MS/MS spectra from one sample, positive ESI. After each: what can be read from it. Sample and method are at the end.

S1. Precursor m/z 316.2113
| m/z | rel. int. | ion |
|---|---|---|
| 216.1225 | 100 | C10H18NO4+ |
| 149.0585 | 38 | C9H9O2+ |
| 159.0643 | 35 | C7H11O4+ |
| 316.2119 | 28 | C16H30NO5+ (precursor) |
| 176.0901 | 24 | C7H14NO4+ |
| 105.0333 | 16 | C7H5O+ |
| 217.1265 | 14 |  |
| 160.0686 | 13 |  |
| 99.0420 | 12 |  |
| 261.1428 | 9 |  |
| 115.0402 | 9 |  |
| 116.0428 | 7 |  |
| 123.0801 | 7 |  |
| 83.0834 | 7 |  |
Interpretation: Tentatively COC(=O)CCC(=O)OCCN1C(C)(C)CC(O)CC1(C)C or a related isomer (C16H29NO5, [M+H]+). Retention time: 72 s.
Ranked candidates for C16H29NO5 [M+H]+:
- COC(=O)CCC(=O)OCCN1C(C)(C)CC(O)CC1(C)C 0.41
- C=C(CC(=O)OC)OOCCN1C(C)(C)CC(O)CC1(C)C 0.07
- COC(=O)CCC(=O)OCCN1C(C)(C)CCC(O)C1(C)C 0.05
- none of these 0.47

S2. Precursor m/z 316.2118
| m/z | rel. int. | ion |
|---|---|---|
| 102.0904 | 100 | C5H12NO+ |
| 123.1161 | 43 | C9H15+ |
| 316.2129 | 14 | C16H30NO5+ (precursor) |
| 81.0695 | 12 | C6H9+ |
| 115.0387 | 12 | C5H7O3+ |
| 128.1058 | 10 | C7H14NO+ |
| 149.0578 | 10 | C9H9O2+ |
| 105.0330 | 10 | C7H5O+ |
| 84.0803 | 9 | C5H10N+ |
| 95.0851 | 5 | C7H11+ |
| 124.1204 | 5 |  |
| 103.0929 | 4 |  |
| 184.1648 | 4 |  |
Interpretation: C16H30NO5+; most likely C16H29NO5 as [M+H]+. No structure assigned. Retention time: 136 s.
Ranked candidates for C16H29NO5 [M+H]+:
- COC(=O)CCC(=O)OCCN1C(C)(C)CC(O)CC1(C)C 0.11
- CC1(C)CC(OC(=O)CCCC(=O)O)CC(C)(C)N1CCO (in silico) 0.03
- COC(=O)CCC(=O)OC1CC(C)(C)N(CCO)C(C)(C)C1 (in silico) 0.03
- none of these 0.83

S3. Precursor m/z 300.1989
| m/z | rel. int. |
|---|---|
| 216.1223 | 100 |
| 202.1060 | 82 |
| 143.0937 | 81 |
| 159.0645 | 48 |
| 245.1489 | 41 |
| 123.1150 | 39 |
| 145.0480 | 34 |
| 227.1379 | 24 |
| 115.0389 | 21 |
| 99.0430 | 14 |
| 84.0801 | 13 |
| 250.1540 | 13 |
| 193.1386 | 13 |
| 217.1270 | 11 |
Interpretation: Fragments with one fitting formula: 84.0801 C5H10N+. Retention time: 154 s.

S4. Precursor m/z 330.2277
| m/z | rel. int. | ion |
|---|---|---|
| 102.0905 | 100 | C5H12NO+ |
| 123.1164 | 34 | C9H15+ |
| 330.2278 | 24 | C17H32NO5+ (precursor) |
| 128.1061 | 14 | C7H14NO+ |
| 81.0699 | 9 | C6H9+ |
| 84.0815 | 8 | C5H10N+ |
| 101.0217 | 7 | C4H5O3+ |
| 103.0940 | 6 |  |
| 129.0544 | 6 | C6H9O3+ |
| 184.1691 | 4 |  |
| 124.1188 | 3 |  |
Interpretation: C17H32NO5+; most likely C17H31NO5 as [M+H]+. No structure assigned. Likely class: Fatty Acyls. Retention time: 161 s.
Ranked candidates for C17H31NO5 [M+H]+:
- CCOC(=O)CCC(=O)OC1CC(C)(C)N(CCO)C(C)(C)C1 (in silico) 0.20
- CCOC(=O)CCC(=O)OC(C)N1C(C)(C)CC(O)CC1(C)C 0.03
- none of these 0.77

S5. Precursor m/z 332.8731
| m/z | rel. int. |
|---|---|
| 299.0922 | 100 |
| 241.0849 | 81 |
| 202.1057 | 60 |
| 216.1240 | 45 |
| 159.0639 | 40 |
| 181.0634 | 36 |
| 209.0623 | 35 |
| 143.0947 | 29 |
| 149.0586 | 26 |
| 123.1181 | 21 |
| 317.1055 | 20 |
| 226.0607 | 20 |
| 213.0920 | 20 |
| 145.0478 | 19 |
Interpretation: No annotation. Retention time: 176 s.

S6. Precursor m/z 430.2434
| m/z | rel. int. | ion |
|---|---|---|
| 216.1225 | 100 | C10H18NO4+ |
| 159.0647 | 33 | C7H11O4+ |
| 123.1159 | 16 | C9H15+ |
| 217.1257 | 12 |  |
| 115.0382 | 11 | C5H7O3+ |
| 430.2440 | 11 | C21H36NO8+ (precursor) |
| 99.0433 | 6 | C5H7O2+ |
| 242.1370 | 6 | C12H20NO4+ |
| 102.0906 | 6 | C5H12NO+ |
| 81.0691 | 4 |  |
| 84.0798 | 3 |  |
| 176.0922 | 3 |  |
Interpretation: [M+H]+ of C21H35NO8, probably COC(=O)CCC(=O)OCCN1C(C)(C)CC(OC(=O)CCC(=O)OC)CC1(C)C. Likely class: Carboxylic acids and derivatives. Retention time: 178 s.
Ranked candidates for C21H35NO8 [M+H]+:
- COC(=O)CCC(=O)OCCN1C(C)(C)CC(OC(=O)CCC(=O)OC)CC1(C)C 0.78
- none of these 0.22

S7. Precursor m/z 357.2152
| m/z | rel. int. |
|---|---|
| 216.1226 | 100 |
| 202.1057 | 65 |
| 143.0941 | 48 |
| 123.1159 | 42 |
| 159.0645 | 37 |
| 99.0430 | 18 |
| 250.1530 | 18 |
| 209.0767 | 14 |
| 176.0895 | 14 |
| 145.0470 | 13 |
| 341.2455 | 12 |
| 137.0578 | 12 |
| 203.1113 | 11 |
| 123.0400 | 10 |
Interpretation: Likely magnesium adduct ion: MgC17H34N2O2Cl+. Retention time: 178 s.

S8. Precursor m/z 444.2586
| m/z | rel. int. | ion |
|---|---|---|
| 230.1386 | 100 | C11H20NO4+ |
| 216.1234 | 83 | C10H18NO4+ |
| 123.1152 | 33 | C9H15+ |
| 159.0645 | 30 | C7H11O4+ |
| 173.0799 | 28 | C8H13O4+ |
| 231.1410 | 17 |  |
| 115.0389 | 15 | C5H7O3+ |
| 444.2631 | 15 |  |
| 217.1246 | 13 |  |
| 101.0226 | 11 | C4H5O3+ |
| 129.0530 | 10 | C6H9O3+ |
| 102.0909 | 9 | C5H12NO+ |
| 81.0686 | 8 | C6H9+ |
| 242.1417 | 8 |  |
Interpretation: Tentative composition C22H38NO8+. Retention time: 192 s.
Ranked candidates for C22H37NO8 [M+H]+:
- CCOC(=O)CCC(=O)OCCN1C(C)(C)CC(OC(=O)CCC(=O)OC)CC1(C)C (in silico) 0.12
- none of these 0.88

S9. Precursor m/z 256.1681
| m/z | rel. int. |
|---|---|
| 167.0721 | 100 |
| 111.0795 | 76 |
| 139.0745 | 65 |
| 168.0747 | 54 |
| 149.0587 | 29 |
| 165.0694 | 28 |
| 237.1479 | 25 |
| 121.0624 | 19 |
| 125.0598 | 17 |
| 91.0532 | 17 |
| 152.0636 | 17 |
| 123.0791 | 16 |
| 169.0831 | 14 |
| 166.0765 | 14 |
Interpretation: Tentative composition C17H22NO+. A better scan would help confirm this. Much of the strong signal is not assigned to this ion. Retention time: 205 s.

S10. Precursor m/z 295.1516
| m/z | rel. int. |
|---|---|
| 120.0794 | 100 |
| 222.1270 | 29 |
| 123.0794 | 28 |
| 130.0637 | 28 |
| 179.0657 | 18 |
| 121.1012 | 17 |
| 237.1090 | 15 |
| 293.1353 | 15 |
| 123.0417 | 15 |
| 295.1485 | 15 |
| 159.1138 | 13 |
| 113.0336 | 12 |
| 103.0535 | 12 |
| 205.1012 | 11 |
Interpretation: Fragments with one fitting formula: 121.1012 C9H13+, 103.0535 C8H7+. Retention time: 206 s.

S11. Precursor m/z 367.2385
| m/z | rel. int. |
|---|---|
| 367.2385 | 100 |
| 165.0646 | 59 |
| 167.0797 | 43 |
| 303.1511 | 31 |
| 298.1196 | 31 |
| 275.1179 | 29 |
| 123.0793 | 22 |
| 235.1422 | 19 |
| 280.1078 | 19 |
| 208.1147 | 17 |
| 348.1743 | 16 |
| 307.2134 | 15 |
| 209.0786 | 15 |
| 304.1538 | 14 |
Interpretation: Tentatively Fumigaclavine C, C=CC(C)(C)c1[nH]c2cccc3c2c1CC1C3C(OC(C)=O)C(C)CN1C or a related isomer (C23H30N2O2, [M+H]+). Retention time: 210 s.

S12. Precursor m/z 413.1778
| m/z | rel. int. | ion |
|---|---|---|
| 151.0386 | 100 | C8H7O3+ |
| 209.0775 | 21 |  |
| 223.0906 | 20 |  |
| 169.0853 | 19 | C9H13O3+ |
| 123.0411 | 12 |  |
| 193.0824 | 10 |  |
| 137.0575 | 10 |  |
| 121.0604 | 9 |  |
| 253.1041 | 8 | C13H17O5+ |
| 251.0862 | 8 |  |
| 411.1927 | 8 |  |
| 152.0403 | 8 |  |
| 111.0792 | 8 | C7H11O+ |
| 109.0636 | 8 | C7H9O+ |
Interpretation: Tentative composition C20H29O9+. A better scan would help confirm this. Retention time: 223 s.

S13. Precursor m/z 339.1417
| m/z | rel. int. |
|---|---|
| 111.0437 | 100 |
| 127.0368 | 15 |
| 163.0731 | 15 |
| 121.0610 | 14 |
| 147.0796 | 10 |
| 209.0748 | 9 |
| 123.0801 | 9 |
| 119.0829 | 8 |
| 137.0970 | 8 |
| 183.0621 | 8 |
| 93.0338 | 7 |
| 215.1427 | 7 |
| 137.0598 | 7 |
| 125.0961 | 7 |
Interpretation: Fragments with one fitting formula: 125.0961 C8H13O+, 93.0338 C6H5O+. Tentative formulas, best first: C15H24NaO7+ (score 0.17, explains 79%). Retention time: 224 s.

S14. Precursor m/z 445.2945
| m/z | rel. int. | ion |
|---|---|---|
| 269.1900 | 100 | C19H25O+ |
| 171.0909 | 50 |  |
| 199.0854 | 37 |  |
| 251.1785 | 35 | C19H23+ |
| 270.1945 | 25 |  |
| 252.1829 | 13 |  |
| 209.1301 | 13 | C16H17+ |
| 145.0996 | 12 | C11H13+ |
| 287.2025 | 12 |  |
| 223.1458 | 12 | C17H19+ |
| 195.1136 | 12 |  |
| 133.1021 | 11 |  |
| 253.1927 | 11 | C19H25+ |
| 228.0780 | 11 | C14H12O3+• |
Interpretation: Tentative composition C27H41O5+. Retention time: 229 s.

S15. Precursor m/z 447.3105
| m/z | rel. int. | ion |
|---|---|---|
| 269.1898 | 100 | C19H25O+ |
| 251.1788 | 30 |  |
| 287.2007 | 28 | C19H27O2+ |
| 270.1931 | 26 |  |
| 175.1116 | 8 | C12H15O+ |
| 209.1312 | 6 | C16H17+ |
| 133.0999 | 6 | C10H13+ |
| 157.0994 | 5 | C12H13+ |
| 271.2025 | 5 | C19H27O+ |
| 143.0845 | 5 | C11H11+ |
| 195.1143 | 5 | C15H15+ |
| 211.1457 | 5 | C16H19+ |
| 289.2157 | 5 | C19H29O2+ |
| 252.1839 | 5 |  |
Interpretation: C27H43O5+; most likely C27H42O5 as [M+H]+. No structure assigned. Likely class: Steroids and steroid derivatives. Retention time: 236 s.

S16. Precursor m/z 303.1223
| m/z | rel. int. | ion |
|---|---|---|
| 207.0637 | 100 | C11H11O4+ loss of C6H8O |
| 159.0444 | 46 |  |
| 177.0524 | 32 | C10H9O3+ |
| 208.0667 | 10 |  |
| 97.0647 | 10 | C6H9O+ |
| 121.1009 | 8 | C9H13+ |
| 103.0528 | 6 | C8H7+ |
| 109.0991 | 6 |  |
| 285.1108 | 5 | C17H17O4+ loss of H2O |
| 123.0802 | 5 |  |
| 145.1073 | 4 |  |
| 193.0409 | 4 |  |
| 133.0999 | 4 |  |
| 153.0869 | 4 |  |
Interpretation: [M+H-H2O]+ of C17H20O6, probably mycophenolic acid, COc1c(C)c2c(c(O)c1CC=C(C)CCC(=O)O)C(=O)OC2. Likely class: Isocoumarans. Retention time: 240 s.
Ranked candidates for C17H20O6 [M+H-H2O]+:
- mycophenolic acid, COc1c(C)c2c(c(O)c1CC=C(C)CCC(=O)O)C(=O)OC2 0.84
- COc1c(C)c2c(c(O)c1CC=C(C)CCC(=O)O)CC(=O)O2 0.03
- none of these 0.13

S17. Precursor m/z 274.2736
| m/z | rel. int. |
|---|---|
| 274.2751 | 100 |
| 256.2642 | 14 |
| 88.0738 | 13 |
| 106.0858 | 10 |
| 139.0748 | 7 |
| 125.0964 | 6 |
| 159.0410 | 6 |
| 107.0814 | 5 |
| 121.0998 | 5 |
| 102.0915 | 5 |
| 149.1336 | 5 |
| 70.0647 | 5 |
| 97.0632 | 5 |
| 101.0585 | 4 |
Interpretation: Fragments with one fitting formula: 106.0858 C4H12NO2+, 102.0915 C5H12NO+, 70.0647 C4H8N+. Retention time: 246 s.

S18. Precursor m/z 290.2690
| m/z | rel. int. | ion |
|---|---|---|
| 242.2473 | 100 | C15H32NO+ loss of CH4O2 |
| 290.2672 | 31 | C16H36NO3+ (precursor) |
| 88.0752 | 25 | C4H10NO+ |
| 243.2524 | 13 |  |
| 123.0799 | 11 |  |
| 111.0432 | 8 |  |
| 118.0876 | 7 |  |
| 97.0651 | 7 | C6H9O+ |
| 147.1172 | 7 | C11H15+ |
| 169.0832 | 6 |  |
| 271.0255 | 5 |  |
| 272.2597 | 5 |  |
| 137.0945 | 5 | C9H13O+ |
| 99.0424 | 4 | C5H7O2+ |
Interpretation: C16H36NO3+; most likely C16H35NO3 as [M+H]+. No structure assigned. Likely class: Organonitrogen compounds. Retention time: 247 s.
Ranked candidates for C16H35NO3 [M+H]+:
- N,N-bis(2-hydroxyethyl)dodecan-1-amine oxide, CCCCCCCCCCCC[N+]([O-])(CCO)CCO 0.46
- none of these 0.54

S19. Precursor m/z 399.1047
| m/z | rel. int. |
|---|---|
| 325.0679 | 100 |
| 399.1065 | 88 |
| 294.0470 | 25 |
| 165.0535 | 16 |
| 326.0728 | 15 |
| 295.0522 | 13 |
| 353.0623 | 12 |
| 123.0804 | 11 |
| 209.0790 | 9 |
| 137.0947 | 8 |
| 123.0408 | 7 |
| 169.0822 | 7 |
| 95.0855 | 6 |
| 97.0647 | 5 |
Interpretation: Neutral losses: C2H6O to 353.0623. Fragments with one fitting formula: 95.0855 C7H11+. Retention time: 255 s.

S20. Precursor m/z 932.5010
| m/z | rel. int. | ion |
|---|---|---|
| 152.0698 | 100 | C8H10NO2+ |
| 134.0589 | 75 | C8H8NO+ |
| 932.4969 | 25 | C49H74NO16+ (precursor) |
| 487.3382 | 10 | C30H47O5+ |
| 153.0732 | 9 |  |
| 469.3296 | 9 | C30H45O4+ |
| 135.0627 | 9 |  |
| 428.1604 | 9 | C30H22NO2+ |
| 451.3185 | 8 | C30H43O3+ |
| 488.3429 | 4 |  |
| 145.0485 | 4 |  |
| 181.0812 | 3 |  |
| 441.3358 | 3 |  |
Interpretation: Tentatively monodeglucosyl avenacin A-1, CNc1ccccc1C(=O)OC1CC2(C)C(O)CC3(C)C4(C)CCC5C(C)(CO)C(OC6OCC(O)C(O)C6OC6OC(CO)C(O)C(O)C6O)CCC5(C)C4CC4OC43C2CC1(C)C=O or a related isomer (C49H73NO16, [M+H]+). Likely class: Prenol lipids. Retention time: 257 s.
Ranked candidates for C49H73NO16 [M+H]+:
- monodeglucosyl avenacin A-1, CNc1ccccc1C(=O)OC1CC2(C)C(O)CC3(C)C4(C)CCC5C(C)(CO)C(OC6OCC(O)C(O)C6OC6OC(CO)C(O)C(O)C6O)CCC5(C)C4CC4OC43C2CC1(C)C=O 0.13
- CNc1ccccc1C(=O)OC1CC2(C)C(O)CC3(C)C4(C)CCC5C(C)(CO)C(OC6OCC(OC7OC(CO)C(O)C(O)C7O)C(O)C6O)CCC5(C)C4CC4OC43C2CC1(C)C=O 0.06
- CNc1ccccc1C(=O)OC1CC2(C)C(O)CC3(C)C4(C)CCC5C(C)(C)C(OC6OCC(O)C(O)C6OC6OC(CO)C(O)C(O)C6O)CCC5(C)C4CC4OC43C2(O)CC1(C)C=O (in silico) 0.05
- none of these 0.76

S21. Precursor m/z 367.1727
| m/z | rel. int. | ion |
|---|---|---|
| 263.1653 | 100 |  |
| 123.0400 | 41 |  |
| 295.1642 | 30 |  |
| 123.0794 | 28 |  |
| 209.0785 | 23 |  |
| 179.1068 | 23 | C11H15O2+ |
| 165.0923 | 19 |  |
| 237.1146 | 19 |  |
| 194.0870 | 18 |  |
| 264.1740 | 18 |  |
| 307.1506 | 18 | C15H24NaO5+ loss of C2H4O2 |
| 123.1148 | 17 |  |
| 107.0833 | 16 |  |
| 133.0987 | 16 |  |
Interpretation: Tentative composition C17H28NaO7+. A better scan would help confirm this. Retention time: 259 s.

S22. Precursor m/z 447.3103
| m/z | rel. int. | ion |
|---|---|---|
| 269.1899 | 100 | C19H25O+ |
| 251.1795 | 32 |  |
| 287.2005 | 24 | C19H27O2+ |
| 270.1917 | 19 |  |
| 252.1833 | 12 |  |
| 157.0999 | 11 | C12H13+ |
| 271.2051 | 8 | C19H27O+ |
| 133.0995 | 8 | C10H13+ |
| 429.2979 | 8 | C27H41O4+ loss of H2O |
| 85.0643 | 7 | C5H9O+ |
| 143.0863 | 6 |  |
| 209.1304 | 6 | C16H17+ |
| 107.0847 | 5 | C8H11+ |
| 155.0837 | 5 | C12H11+ |
Interpretation: C27H43O5+; most likely C27H42O5 as [M+H]+. No structure assigned. Likely class: Steroids and steroid derivatives. Retention time: 260 s.

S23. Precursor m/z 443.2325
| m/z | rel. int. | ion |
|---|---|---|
| 443.2333 | 100 | C28H31N2O3+ (precursor) |
| 415.2019 | 83 | C26H27N2O3+ loss of C2H4 |
| 416.2052 | 22 |  |
| 285.1838 | 4 | C19H25O2+ |
| 386.1645 | 3 |  |
| 417.2066 | 3 |  |
Interpretation: Tentative composition C28H31N2O3+. Likely class: Benzopyrans. Retention time: 264 s.

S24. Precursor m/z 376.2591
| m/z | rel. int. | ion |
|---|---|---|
| 376.2594 | 100 | C21H34N3O3+ (precursor) |
| 302.1858 | 31 | C17H24N3O2+ loss of C4H10O |
| 292.2020 | 28 |  |
| 209.1279 | 18 | C11H17N2O2+ |
| 293.1873 | 16 |  |
| 275.1744 | 10 | C16H23N2O2+ |
| 218.1283 | 9 | C12H16N3O+ |
| 303.1898 | 6 |  |
| 208.1437 | 5 | C11H18N3O+ |
| 358.2493 | 3 | C21H32N3O2+ loss of H2O |
| 294.1894 | 3 |  |
| 126.0543 | 2 | C6H8NO2+ |
| 125.0704 | 2 | C6H9N2O+ |
| 210.1262 | 2 |  |
Interpretation: [M+H]+ of C21H33N3O3, probably CC(C)(C)C(=O)Nc1cc(NC(=O)C(C)(C)C)cc(NC(=O)C(C)(C)C)c1. Likely class: Benzene and substituted derivatives. Retention time: 266 s.
Ranked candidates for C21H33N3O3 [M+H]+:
- CC(C)(C)C(=O)Nc1cc(NC(=O)C(C)(C)C)cc(NC(=O)C(C)(C)C)c1 0.71
- none of these 0.29

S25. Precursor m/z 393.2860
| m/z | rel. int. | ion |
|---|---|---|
| 376.2589 | 100 | C21H34N3O3+ loss of NH3 |
| 377.2621 | 26 |  |
| 292.2013 | 15 | C16H26N3O2+ |
| 302.1857 | 13 | C19H26O3+• |
| 293.1863 | 8 |  |
| 209.1272 | 4 | C11H17N2O2+ |
| 378.2661 | 3 |  |
| 149.0237 | 3 |  |
| 218.1283 | 3 |  |
Interpretation: [M+NH4]+ of C21H33N3O3; best candidate, uncertain: CC(C)(C)C(=O)Nc1cc(NC(=O)C(C)(C)C)cc(NC(=O)C(C)(C)C)c1. Likely class: Benzene and substituted derivatives. Retention time: 267 s.
Ranked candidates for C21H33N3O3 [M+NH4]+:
- CC(C)(C)C(=O)Nc1cc(NC(=O)C(C)(C)C)cc(NC(=O)C(C)(C)C)c1 0.67
- N-[3,5-bis(2-methylbutanoylamino)phenyl]-2-methylbutanamide, CCC(C)C(=O)Nc1cc(NC(=O)C(C)CC)cc(NC(=O)C(C)CC)c1 0.05
- none of these 0.28

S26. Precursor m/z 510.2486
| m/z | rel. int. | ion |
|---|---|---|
| 202.0495 | 100 | C11H8NO3+ |
| 510.2499 | 95 | C29H36NO7+ (precursor) |
| 148.0367 | 24 |  |
| 203.0510 | 16 |  |
| 267.1194 | 14 | C14H19O5+ |
| 251.1267 | 9 | C14H19O4+ |
| 223.0929 | 8 |  |
| 123.0402 | 8 |  |
| 195.0990 | 8 | C11H15O3+ |
| 189.1615 | 7 | C14H21+ |
| 133.1027 | 7 |  |
| 123.0793 | 7 |  |
| 321.1684 | 7 | C18H25O5+ |
| 179.1038 | 6 |  |
Interpretation: [M+H]+ of C29H35NO7; best candidate, uncertain: Pyripyropene O, CC(=O)OCC1(C)C(OC(C)=O)CCC2(C)C3Cc4c(cc(-c5cccnc5)oc4=O)OC3(C)CCC12. Likely class: Steroids and steroid derivatives. Retention time: 274 s.
Ranked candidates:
- Pyripyropene O, CC(=O)OCC1(C)C(OC(C)=O)CCC2(C)C3Cc4c(cc(-c5cccnc5)oc4=O)OC3(C)CCC12 as [M+H]+ 0.55
- CC1(C)C(OC(=O)C2CC2)CCC2(C)C1CC(O)C1(C)Oc3cc(-c4cccnc4)oc(=O)c3C(O)C21 as [M+H]+ 0.08
- CC(C)C(=O)OCC1(C)C(O)CCC2(C)C1CC(O)C1(C)Oc3cc(-c4cccnc4)oc(=O)c3C(O)C21 as [M+H-H2O]+ 0.06
- CC(=O)OC1CCC2(C)C(CC(OC(C)=O)C3(C)Oc4cc(-c5cccnc5)oc(=O)c4CC23)C1(C)C as [M+H]+ (in silico) 0.03
- none of these 0.28

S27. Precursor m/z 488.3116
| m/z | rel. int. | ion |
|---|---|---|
| 120.0798 | 100 | C8H10N+ |
| 258.1858 | 47 | C17H24NO+ |
| 139.1111 | 29 | C9H15O+ |
| 276.1966 | 23 |  |
| 305.1862 | 23 | C17H25N2O3+ |
| 146.0954 | 20 | C10H12N+ |
| 259.1815 | 16 |  |
| 123.0791 | 16 |  |
| 156.1366 | 14 | C9H18NO+ |
| 304.1935 | 13 |  |
| 97.0655 | 12 | C6H9O+ |
| 132.1007 | 11 | C6H14NO2+ |
| 209.0781 | 10 |  |
| 121.0830 | 9 |  |
Interpretation: Tentatively Beauveriolide III, CCCCC(C)C1CC(O)=NC(Cc2ccccc2)C(O)=NC(C)C(O)=NC(C(C)CC)C(=O)O1 or a related isomer (C27H41N3O5, [M+H]+). Retention time: 296 s.
Ranked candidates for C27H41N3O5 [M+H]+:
- Beauveriolide III, CCCCC(C)C1CC(O)=NC(Cc2ccccc2)C(O)=NC(C)C(O)=NC(C(C)CC)C(=O)O1 0.23
- Beauverolide I, CCCCC(C)C1CC(=O)NC(Cc2ccccc2)C(=O)NC(C)C(=O)NC(CC(C)C)C(=O)O1 0.13
- none of these 0.64

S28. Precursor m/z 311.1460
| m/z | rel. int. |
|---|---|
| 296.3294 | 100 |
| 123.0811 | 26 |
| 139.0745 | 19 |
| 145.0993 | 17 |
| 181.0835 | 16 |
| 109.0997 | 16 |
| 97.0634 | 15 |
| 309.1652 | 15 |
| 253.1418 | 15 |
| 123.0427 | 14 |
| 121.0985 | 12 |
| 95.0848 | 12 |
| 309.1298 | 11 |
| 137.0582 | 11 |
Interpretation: Tentative composition C14H24NaO6+. The call may need more than this one scan. Retention time: 307 s.

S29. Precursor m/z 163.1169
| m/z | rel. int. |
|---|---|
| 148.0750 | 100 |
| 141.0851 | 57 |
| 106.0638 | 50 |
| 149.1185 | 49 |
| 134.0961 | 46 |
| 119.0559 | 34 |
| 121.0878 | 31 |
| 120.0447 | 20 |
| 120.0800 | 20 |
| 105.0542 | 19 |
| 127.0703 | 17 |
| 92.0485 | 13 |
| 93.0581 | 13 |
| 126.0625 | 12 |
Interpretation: Not annotated. Retention time: 312 s.

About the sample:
Species: Lectera capsici
Instrument: impact HD
Preparation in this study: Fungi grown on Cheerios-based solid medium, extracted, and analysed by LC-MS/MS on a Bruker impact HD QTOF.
Medium: Cheerios-based medium
Material: fungal culture extract
Data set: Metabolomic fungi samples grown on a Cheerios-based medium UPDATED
